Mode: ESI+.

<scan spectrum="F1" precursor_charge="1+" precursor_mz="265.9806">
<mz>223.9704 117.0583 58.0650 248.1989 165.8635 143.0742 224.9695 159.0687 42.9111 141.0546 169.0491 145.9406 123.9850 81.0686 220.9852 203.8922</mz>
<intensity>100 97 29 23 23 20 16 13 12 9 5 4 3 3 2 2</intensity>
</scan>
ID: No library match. No formula scored well. Neutral losses: C2H2O to 223.9704. Fragments with one fitting formula: 58.0650 C3H8N+.

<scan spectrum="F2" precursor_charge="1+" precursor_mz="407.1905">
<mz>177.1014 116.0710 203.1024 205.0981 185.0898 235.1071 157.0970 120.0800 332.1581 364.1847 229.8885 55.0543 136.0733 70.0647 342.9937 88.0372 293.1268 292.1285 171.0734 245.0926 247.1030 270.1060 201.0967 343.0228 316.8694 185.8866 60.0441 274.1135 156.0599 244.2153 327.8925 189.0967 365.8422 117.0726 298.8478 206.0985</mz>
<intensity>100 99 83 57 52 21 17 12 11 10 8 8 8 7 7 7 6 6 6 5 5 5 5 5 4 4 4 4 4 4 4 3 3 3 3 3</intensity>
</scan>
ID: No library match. No formula scored well. Neutral losses: HNCO to 364.1847, C2H5NO2 to 332.1581. Fragments with one fitting formula: 120.0800 C8H10N+, 116.0710 C5H10NO2+, 70.0647 C4H8N+, 55.0543 C4H7+.

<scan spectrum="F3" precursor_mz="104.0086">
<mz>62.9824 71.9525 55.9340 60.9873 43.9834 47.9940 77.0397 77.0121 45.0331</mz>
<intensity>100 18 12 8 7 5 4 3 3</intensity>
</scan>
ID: Reads as inorganic or metal-containing ion. Estimated probability 0.80.

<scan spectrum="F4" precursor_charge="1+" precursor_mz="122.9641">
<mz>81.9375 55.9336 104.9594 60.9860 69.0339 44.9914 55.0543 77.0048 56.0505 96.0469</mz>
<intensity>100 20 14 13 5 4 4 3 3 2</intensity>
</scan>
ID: Reads as inorganic or metal-containing ion. Estimated probability 0.80.

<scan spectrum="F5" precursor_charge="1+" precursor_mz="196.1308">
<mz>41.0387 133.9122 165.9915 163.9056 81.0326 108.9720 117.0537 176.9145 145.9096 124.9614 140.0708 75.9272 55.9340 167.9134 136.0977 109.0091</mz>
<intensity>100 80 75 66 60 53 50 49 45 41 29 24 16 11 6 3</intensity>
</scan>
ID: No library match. No formula scored well. Fragments with one fitting formula: 41.0387 C3H5+.

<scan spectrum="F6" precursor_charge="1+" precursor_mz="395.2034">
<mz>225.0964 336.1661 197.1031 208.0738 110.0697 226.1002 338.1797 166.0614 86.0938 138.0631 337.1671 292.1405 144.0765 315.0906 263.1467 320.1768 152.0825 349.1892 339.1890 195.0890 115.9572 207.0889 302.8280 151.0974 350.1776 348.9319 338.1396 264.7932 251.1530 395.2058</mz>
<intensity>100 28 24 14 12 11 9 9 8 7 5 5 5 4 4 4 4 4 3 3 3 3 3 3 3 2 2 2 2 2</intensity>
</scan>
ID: Assigned ions: 336.1661 C15H22N5O4+, 225.0964 C9H13N4O3+. Ion C17H27N6O5+, likely [M+H]+ of C17H26N6O5; structure open. Estimated probability 0.73.

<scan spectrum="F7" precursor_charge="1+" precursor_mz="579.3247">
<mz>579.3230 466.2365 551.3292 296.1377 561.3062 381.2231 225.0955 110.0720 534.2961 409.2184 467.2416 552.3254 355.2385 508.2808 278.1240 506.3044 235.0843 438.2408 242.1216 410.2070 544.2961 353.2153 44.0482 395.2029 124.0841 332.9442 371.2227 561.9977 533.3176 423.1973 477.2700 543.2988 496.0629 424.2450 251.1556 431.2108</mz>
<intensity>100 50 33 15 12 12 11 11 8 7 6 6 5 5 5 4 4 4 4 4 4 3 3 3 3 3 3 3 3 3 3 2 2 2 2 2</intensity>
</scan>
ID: Assigned ions: 551.3292 C25H43N8O6+, 296.1377 C17H18N3O2+. Ion C26H43N8O7+, likely [M+H]+ of C26H42N8O7; structure open. Estimated probability 0.90.

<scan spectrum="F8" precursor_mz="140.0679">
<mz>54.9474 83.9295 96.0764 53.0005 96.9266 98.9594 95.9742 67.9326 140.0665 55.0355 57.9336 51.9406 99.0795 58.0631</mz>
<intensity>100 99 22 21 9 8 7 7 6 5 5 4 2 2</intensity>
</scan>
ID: Ion formula probably C5H11NNaO2+. This spectrum alone may not be enough to confirm it. Some main peaks are unassigned, so the spectrum may be mixed.

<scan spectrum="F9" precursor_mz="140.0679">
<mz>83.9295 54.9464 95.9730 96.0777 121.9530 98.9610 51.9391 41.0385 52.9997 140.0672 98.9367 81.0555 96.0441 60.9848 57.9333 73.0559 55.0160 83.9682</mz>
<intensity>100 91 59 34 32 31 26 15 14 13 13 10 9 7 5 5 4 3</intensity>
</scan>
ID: Ion formula probably C5H11NNaO2+. This spectrum alone may not be enough to confirm it. Some main peaks are unassigned, so the spectrum may be mixed.

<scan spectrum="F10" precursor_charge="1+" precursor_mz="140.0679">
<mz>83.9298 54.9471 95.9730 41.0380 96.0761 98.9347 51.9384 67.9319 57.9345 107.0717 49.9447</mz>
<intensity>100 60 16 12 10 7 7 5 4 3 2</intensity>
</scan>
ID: Reads as inorganic or metal-containing ion. Estimated probability 0.80.

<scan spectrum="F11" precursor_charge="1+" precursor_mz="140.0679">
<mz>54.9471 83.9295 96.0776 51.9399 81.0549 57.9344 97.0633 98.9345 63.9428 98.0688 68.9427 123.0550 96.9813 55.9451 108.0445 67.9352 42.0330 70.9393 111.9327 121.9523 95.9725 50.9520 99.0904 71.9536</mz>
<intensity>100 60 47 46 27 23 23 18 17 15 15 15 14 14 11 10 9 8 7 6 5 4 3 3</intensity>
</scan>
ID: Reads as inorganic or metal-containing ion. Estimated probability 0.80.

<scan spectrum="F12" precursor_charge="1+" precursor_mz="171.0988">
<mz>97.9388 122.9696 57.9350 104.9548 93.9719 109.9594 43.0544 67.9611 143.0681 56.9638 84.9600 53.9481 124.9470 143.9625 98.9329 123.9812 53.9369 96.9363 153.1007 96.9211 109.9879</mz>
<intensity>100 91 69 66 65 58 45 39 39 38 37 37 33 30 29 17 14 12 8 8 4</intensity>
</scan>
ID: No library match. No formula scored well. Neutral losses: C2H4 to 143.0681. Fragments with one fitting formula: 43.0544 C3H7+.

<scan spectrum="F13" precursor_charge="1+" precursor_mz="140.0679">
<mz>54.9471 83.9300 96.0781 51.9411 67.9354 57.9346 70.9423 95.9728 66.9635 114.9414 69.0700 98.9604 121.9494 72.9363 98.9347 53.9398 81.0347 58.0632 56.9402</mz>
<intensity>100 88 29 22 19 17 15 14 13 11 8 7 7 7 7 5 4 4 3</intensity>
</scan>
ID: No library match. No formula scored well. Neutral losses: CO2 to 96.0781. Fragments with one fitting formula: 69.0700 C5H9+.

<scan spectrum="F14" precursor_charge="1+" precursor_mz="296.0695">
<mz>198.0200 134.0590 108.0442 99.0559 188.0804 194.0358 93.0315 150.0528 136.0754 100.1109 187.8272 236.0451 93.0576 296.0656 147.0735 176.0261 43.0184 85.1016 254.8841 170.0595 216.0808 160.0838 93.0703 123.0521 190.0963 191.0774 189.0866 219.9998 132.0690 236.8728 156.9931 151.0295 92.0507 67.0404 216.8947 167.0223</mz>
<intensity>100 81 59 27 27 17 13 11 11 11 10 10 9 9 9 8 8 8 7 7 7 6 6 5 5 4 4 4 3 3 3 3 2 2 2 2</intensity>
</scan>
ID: Fragments: 188.0804 C10H10N3O+, 176.0261 C8H6N3S+, 136.0754 C8H10NO+, 134.0590 C8H8NO+, 108.0442 C6H6NO+, 99.0559 C4H7N2O+. [M+H]+ of C12H13N3O4S: Acetyl-sulfamethoxazole, CC(=O)Nc1ccc(S(=O)(=O)Nc2cc(C)on2)cc1. Estimated probability 0.93.
Ranked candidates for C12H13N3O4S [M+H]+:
Acetyl-sulfamethoxazole, CC(=O)Nc1ccc(S(=O)(=O)Nc2cc(C)on2)cc1, p=0.93
none of these, p=0.07

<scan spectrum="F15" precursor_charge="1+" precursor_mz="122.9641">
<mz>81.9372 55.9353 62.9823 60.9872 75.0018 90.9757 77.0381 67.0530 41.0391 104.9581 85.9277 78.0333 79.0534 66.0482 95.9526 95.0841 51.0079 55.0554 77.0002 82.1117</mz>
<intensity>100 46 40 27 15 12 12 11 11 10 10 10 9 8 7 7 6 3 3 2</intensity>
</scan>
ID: Reads as inorganic or metal-containing ion. Estimated probability 0.80.

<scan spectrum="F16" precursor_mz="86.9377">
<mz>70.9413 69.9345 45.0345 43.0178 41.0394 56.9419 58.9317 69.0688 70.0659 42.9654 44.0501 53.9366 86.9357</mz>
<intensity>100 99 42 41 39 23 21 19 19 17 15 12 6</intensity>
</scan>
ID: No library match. No formula scored well.

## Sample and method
Species: Homo sapiens
Instrument: 6545 Q-TOF LC/MS
Study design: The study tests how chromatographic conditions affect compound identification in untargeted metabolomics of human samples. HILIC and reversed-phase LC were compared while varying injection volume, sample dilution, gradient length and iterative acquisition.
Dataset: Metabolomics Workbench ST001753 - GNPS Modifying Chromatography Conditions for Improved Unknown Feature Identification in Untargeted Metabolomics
